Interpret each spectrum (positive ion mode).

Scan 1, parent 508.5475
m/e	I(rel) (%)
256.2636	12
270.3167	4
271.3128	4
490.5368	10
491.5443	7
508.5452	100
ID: Ion formula probably C34H70NO+. It comes off at 10.8 min.
Chance of each structure for C34H69NO [M+H]+: N-octadecylhexadecanamide, CCCCCCCCCCCCCCCCCCNC(=O)CCCCCCCCCCCCCCC: 36%; not listed: 64%
Fragment ions: 256.2636 C16H34NO+; 270.3167 C18H40N+; 490.5368 C34H68N+; 508.5452 precursor

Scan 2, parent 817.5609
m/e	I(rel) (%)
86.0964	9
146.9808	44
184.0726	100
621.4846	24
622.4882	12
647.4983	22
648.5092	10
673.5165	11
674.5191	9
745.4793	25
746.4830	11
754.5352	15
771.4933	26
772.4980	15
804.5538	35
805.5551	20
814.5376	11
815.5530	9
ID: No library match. No formula scored well. Losses from the precursor: C2H7N to 772.4980. It comes off at 9.1 min.

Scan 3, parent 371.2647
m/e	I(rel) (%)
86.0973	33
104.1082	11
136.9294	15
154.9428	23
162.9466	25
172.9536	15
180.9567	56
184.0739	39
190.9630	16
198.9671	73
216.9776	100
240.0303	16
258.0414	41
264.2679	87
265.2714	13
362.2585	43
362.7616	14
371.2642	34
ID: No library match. No formula scored well. It comes off at 8.3 min.

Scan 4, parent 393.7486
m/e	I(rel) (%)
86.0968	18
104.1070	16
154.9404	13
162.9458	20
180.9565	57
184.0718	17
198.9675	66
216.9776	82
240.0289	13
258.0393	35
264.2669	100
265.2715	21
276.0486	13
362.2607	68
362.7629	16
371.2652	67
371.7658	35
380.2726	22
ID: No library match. No formula scored well. It comes off at 7.4 min.

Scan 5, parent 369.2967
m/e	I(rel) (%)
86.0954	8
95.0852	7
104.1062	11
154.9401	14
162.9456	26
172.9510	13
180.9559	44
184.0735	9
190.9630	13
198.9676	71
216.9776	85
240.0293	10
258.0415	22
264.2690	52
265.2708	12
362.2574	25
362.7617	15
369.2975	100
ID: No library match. No formula scored well. It comes off at 8.0 min.

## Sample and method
Source: Mus musculus
Instrument: impact
Study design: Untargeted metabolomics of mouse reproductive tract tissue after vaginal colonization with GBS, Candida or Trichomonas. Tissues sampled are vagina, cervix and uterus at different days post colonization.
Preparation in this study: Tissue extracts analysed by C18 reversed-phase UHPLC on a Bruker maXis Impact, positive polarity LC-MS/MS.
Material: cervix
Method: C18 RP-UHPLC positive maXis Impact
Keywords: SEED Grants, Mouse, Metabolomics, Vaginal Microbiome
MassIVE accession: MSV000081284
